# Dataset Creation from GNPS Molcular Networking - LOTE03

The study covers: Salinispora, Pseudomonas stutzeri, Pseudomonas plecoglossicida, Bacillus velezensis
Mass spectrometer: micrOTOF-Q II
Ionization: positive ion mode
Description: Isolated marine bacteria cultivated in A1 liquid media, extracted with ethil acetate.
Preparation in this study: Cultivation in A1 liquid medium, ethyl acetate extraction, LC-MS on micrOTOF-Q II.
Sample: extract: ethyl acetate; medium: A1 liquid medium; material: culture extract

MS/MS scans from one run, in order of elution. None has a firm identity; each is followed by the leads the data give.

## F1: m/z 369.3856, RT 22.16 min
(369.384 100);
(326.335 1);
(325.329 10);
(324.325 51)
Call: Likely Stearamidopropyl dimethylamine, CCCCCCCCCCCCCCCCCC(=O)NCCCN(C)C or a close isomer (C23H48N2O, [M+H]+). Class: Fatty Acyls.
Peak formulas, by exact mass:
  m/z 324.325 C21H42NO+
  m/z 369.384 C23H49N2O+ (precursor)
Possible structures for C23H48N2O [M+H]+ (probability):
  Stearamidopropyl dimethylamine, CCCCCCCCCCCCCCCCCC(=O)NCCCN(C)C (80%)
  not listed (20%)

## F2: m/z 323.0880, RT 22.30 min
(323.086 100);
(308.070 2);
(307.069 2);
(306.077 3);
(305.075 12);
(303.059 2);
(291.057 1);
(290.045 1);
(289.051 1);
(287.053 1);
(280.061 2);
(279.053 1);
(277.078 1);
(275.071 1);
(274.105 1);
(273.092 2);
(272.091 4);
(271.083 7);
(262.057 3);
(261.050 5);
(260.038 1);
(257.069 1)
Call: Losses from the precursor: H2O to 305.075. Ranked ion formulas (unconfirmed): C14H15N2O7+ (59% of fragment height); C12H16N2NaO7+ (58% of fragment height). Top candidate: [M+H]+ of C14H14N2O7. If C14H15N2O7+: peaks explained: 305.075 C14H13N2O6+, 279.053 C13H11O7+, 261.050 C12H9N2O5+.

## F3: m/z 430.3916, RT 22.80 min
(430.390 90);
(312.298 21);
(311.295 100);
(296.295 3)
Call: Tentatively bis(2-hydroxyethyl)-methyl-(2-octadecanoyloxyethyl)azanium, CCCCCCCCCCCCCCCCCC(=O)OCC[N+](C)(CCO)CCO or a related isomer (C25H52NO4, [M]+).
Peak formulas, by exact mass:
  m/z 311.295 C20H39O2+
  m/z 430.390 C25H52NO4+ (precursor)
Possible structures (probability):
  bis(2-hydroxyethyl)-methyl-(2-octadecanoyloxyethyl)azanium, CCCCCCCCCCCCCCCCCC(=O)OCC[N+](C)(CCO)CCO as [M]+ (62%)
  2-(2-prop-2-enoxyethoxy)ethyl octadecanoate, C=CCOCCOCCOC(=O)CCCCCCCCCCCCCCCCC as [M+NH4]+ (4%)
  2-[2-[2-(methylamino)ethoxy]ethoxy]ethyl octadecanoate, CCCCCCCCCCCCCCCCCC(=O)OCCOCCOCCNC as [M+H]+ (3%)
  not listed (31%)

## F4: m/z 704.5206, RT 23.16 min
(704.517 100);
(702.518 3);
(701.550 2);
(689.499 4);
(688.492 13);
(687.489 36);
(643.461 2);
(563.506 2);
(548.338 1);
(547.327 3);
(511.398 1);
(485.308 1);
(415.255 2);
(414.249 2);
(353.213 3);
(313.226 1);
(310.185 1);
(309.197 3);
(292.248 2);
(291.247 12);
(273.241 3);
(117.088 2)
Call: Losses from the precursor: NH3 to 687.489. Ranked ion formulas (unconfirmed): C38H75NO8P+ (88% of fragment height).

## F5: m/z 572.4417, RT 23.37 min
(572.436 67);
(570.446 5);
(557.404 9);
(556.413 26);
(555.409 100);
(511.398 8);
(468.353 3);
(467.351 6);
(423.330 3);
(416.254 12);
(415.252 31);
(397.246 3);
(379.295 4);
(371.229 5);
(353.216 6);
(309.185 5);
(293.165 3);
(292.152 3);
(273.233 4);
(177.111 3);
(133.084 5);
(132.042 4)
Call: Likely formula C28H58O10 ([M+NH4]+, ion C28H62NO10+). Class: Organooxygen compounds.
Peak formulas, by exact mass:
  m/z 371.229 C16H35O9+
  m/z 415.252 C18H39O10+
  m/z 555.409 C28H59O10+
  m/z 572.436 C28H62NO10+ (precursor)
Possible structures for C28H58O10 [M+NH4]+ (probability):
  CCCCCCCCCCOCCOCCOCCOCCOCCOCCOCCOCCOCCO (49%)
  CC(C)CCCCCCCOCCOCCOCCOCCOCCOCCOCCOCCOCCO (4%)
  not listed (47%)

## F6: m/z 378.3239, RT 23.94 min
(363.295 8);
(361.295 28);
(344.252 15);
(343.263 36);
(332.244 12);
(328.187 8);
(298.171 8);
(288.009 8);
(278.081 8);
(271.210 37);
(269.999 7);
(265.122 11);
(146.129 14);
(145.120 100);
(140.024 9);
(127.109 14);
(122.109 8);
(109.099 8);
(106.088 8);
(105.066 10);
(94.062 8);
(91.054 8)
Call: Losses from the precursor: NH3 to 361.295. Fragments with one fitting formula: 146.129 C6H16N3O+.

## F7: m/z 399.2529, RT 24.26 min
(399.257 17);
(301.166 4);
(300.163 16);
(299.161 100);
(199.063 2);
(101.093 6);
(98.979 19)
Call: [M+H]+ of C18H39O7P; best candidate, uncertain: Tri(butoxyethyl)phosphate, CCCCOCCOP(=O)(OCCOCCCC)OCCOCCCC. Class: Organic phosphoric acids and derivatives.
Peak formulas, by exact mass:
  m/z 299.161 C12H28O6P+
Possible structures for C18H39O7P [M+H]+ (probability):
  Tri(butoxyethyl)phosphate, CCCCOCCOP(=O)(OCCOCCCC)OCCOCCCC (66%)
  not listed (34%)

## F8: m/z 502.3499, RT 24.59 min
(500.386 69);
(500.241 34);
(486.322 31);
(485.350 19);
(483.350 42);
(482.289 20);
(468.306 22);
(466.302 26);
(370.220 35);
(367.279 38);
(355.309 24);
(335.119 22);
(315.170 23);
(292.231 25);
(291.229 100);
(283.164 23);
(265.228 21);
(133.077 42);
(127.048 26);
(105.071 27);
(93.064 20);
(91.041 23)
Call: Fragments with one fitting formula: 105.071 C8H9+.

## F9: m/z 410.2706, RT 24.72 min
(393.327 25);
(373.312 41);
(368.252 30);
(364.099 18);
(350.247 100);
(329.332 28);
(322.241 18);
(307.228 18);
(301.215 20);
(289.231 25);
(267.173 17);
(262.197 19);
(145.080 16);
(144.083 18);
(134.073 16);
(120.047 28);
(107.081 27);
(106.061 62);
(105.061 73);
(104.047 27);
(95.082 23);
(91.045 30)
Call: Losses from the precursor: C2H4O2 to 350.247. Fragments with one fitting formula: 107.081 C3H11N2O2+.

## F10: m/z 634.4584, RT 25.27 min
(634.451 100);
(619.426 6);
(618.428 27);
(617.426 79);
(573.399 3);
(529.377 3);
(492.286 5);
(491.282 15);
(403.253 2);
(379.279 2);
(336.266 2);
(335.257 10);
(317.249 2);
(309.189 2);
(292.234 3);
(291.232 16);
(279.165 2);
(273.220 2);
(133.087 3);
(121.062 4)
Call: Likely Nonoxynol-9, CCCCCCCCCc1ccc(OCCOCCOCCOCCOCCOCCOCCOCCOCCO)cc1 or a close isomer (C33H60O10, [M+NH4]+).
Peak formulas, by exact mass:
  m/z 133.087 C6H13O3+
  m/z 291.232 C19H31O2+
  m/z 335.257 C21H35O3+
  m/z 491.282 C24H43O10+
  m/z 573.399 C31H57O9+
  m/z 617.426 C33H61O10+
  m/z 634.451 C33H64NO10+ (precursor)
Possible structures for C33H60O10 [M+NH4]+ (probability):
  Nonoxynol-9, CCCCCCCCCc1ccc(OCCOCCOCCOCCOCCOCCOCCOCCOCCO)cc1 (47%)
  CCC(C)CCC(CC)c1ccc(OCCOCCOCCOCCOCCOCCOCCOCCOCCO)cc1 (8%)
  CCC(C)CC(C)(CC)c1ccc(OCCOCCOCCOCCOCCOCCOCCOCCOCCO)cc1 (7%)
  CCCCCCC(C)(C)c1ccc(OCCOCCOCCOCCOCCOCCOCCOCCOCCO)cc1 (3%)
  not listed (35%)

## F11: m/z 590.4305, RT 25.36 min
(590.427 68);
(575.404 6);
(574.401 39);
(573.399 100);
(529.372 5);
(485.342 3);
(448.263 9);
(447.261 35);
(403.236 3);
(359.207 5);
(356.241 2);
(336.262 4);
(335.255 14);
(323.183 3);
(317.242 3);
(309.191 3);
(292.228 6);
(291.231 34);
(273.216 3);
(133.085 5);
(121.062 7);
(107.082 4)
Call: Ion formula probably C31H60NO9+.
Peak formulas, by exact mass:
  m/z 291.231 C19H31O2+
  m/z 292.228 C18H30NO2+
  m/z 359.207 C18H31O7+
  m/z 447.261 C22H39O9+
  m/z 529.372 C29H53O8+
  m/z 573.399 C31H57O9+
  m/z 590.427 C31H60NO9+ (precursor)

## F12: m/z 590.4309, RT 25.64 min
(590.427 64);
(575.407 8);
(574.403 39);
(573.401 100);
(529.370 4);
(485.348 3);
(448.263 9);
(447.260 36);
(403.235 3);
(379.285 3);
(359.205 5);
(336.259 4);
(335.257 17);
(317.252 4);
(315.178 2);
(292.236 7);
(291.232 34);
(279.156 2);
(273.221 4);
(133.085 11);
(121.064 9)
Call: Ion formula probably C31H60NO9+.
Peak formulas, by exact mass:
  m/z 121.064 C8H9O+
  m/z 291.232 C19H31O2+
  m/z 359.205 C18H31O7+
  m/z 447.260 C22H39O9+
  m/z 573.401 C31H57O9+
  m/z 590.427 C31H60NO9+ (precursor)
Possible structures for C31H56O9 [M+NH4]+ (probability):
  CCCCCCCCCc1ccc(OCCOCCOCCOCCOCCOCCOCCOCCO)cc1 (13%)
  CCCCCCC(C)(C)c1ccc(OCCOCCOCCOCCOCCOCCOCCOCCO)cc1 (7%)
  not listed (80%)

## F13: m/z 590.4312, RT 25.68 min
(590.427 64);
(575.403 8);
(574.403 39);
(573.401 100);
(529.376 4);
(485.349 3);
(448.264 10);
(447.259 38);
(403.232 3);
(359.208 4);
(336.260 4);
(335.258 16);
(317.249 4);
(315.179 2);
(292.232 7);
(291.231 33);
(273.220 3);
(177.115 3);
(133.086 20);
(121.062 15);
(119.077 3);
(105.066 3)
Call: Ion formula probably C31H60NO9+.
Peak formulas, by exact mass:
  m/z 291.231 C19H31O2+
  m/z 359.208 C18H31O7+
  m/z 447.259 C22H39O9+
  m/z 573.401 C31H57O9+
  m/z 590.427 C31H60NO9+ (precursor)
Possible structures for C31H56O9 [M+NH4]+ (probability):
  CCCCCCCCCc1ccc(OCCOCCOCCOCCOCCOCCOCCOCCO)cc1 (13%)
  CCCCCCC(C)(C)c1ccc(OCCOCCOCCOCCOCCOCCOCCOCCO)cc1 (7%)
  not listed (80%)

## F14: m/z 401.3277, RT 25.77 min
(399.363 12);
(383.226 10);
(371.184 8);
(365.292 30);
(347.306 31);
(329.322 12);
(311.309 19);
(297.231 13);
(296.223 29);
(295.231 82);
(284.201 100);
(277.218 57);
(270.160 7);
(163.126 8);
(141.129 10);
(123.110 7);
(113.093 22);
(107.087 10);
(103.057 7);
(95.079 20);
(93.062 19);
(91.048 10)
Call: Fragments with one fitting formula: 141.129 C9H17O+, 107.087 C8H11+.

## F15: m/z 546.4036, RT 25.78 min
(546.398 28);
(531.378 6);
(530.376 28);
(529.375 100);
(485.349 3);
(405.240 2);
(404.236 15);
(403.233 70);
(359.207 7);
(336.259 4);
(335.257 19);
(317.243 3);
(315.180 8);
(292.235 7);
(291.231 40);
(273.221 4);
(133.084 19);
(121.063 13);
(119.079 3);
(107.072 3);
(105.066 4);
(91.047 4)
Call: Likely formula C29H52O8 ([M+NH4]+, ion C29H56NO8+). Class: Benzene and substituted derivatives.
Peak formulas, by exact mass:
  m/z 291.231 C19H31O2+
  m/z 315.180 C16H27O6+
  m/z 359.207 C18H31O7+
  m/z 403.233 C20H35O8+
  m/z 529.375 C29H53O8+
  m/z 546.398 C29H56NO8+ (precursor)
Possible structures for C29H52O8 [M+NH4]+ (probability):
  CCCCCCC(C)(C)c1ccc(OCCOCCOCCOCCOCCOCCOCCO)cc1 (8%)
  CCCCCCCCCc1ccc(OCCOCCOCCOCCOCCOCCOCCO)cc1 (5%)
  not listed (87%)

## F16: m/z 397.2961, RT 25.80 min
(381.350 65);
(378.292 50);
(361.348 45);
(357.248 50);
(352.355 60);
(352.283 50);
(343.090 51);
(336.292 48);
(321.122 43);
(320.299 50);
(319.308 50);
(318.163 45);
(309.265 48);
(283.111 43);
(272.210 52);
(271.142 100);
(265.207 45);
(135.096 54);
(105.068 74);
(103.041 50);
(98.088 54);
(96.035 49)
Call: Ion formula C23H41O5+; adduct and structure open. Another ion of the same compound would help confirm this. Much of the strong signal is not assigned to this ion.

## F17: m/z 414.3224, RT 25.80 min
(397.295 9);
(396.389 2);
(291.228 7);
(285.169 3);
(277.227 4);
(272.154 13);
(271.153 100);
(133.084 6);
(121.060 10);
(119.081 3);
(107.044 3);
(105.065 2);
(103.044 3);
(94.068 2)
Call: Tentatively CCCCCCC(C)(C)c1ccc(OCCOCCOCCOCCO)cc1 or a related isomer (C23H40O5, [M+NH4]+).
Peak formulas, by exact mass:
  m/z 271.153 C14H23O5+
  m/z 397.295 C23H41O5+
Possible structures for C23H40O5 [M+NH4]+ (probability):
  CCCCCCC(C)(C)c1ccc(OCCOCCOCCOCCO)cc1 (41%)
  not listed (59%)

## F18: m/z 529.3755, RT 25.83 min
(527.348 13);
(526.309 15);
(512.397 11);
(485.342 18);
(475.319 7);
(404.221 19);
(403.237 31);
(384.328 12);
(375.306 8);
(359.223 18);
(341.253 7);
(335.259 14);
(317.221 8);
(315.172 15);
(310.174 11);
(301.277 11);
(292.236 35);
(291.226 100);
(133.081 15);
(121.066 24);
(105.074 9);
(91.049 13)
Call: Ion formula probably C29H53O8+. Another ion of the same compound would help confirm this. Much of the strong signal is not assigned to this ion.

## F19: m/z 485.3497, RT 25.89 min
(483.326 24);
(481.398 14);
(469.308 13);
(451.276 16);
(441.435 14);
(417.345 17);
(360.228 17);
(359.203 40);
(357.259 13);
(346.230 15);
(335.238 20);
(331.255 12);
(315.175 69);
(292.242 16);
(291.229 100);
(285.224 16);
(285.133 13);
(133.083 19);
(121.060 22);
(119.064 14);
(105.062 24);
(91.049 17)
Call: Ion formula C27H49O7+; adduct and structure open. Another ion of the same compound would help confirm this. Much of the strong signal is not assigned to this ion.

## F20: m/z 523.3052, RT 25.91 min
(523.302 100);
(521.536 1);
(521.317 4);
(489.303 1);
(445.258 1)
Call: Ion formula C27H48KO7+; adduct and structure open. Another ion of the same compound would help confirm this.

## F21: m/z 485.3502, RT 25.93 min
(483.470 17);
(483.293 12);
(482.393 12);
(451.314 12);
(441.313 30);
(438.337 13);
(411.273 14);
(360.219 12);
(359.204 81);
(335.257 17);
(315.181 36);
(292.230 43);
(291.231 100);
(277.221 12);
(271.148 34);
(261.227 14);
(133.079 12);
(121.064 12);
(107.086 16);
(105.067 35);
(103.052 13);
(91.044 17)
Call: Ion formula C27H49O7+; adduct and structure open. Another ion of the same compound would help confirm this.

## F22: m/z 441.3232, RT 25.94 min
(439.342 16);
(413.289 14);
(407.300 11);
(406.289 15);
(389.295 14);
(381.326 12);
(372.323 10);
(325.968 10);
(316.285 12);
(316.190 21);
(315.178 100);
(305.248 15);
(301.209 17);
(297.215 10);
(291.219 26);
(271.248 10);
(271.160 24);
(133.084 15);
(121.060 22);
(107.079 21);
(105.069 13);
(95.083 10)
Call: Ion formula C25H45O6+; adduct and structure open. Another ion of the same compound would help confirm this.
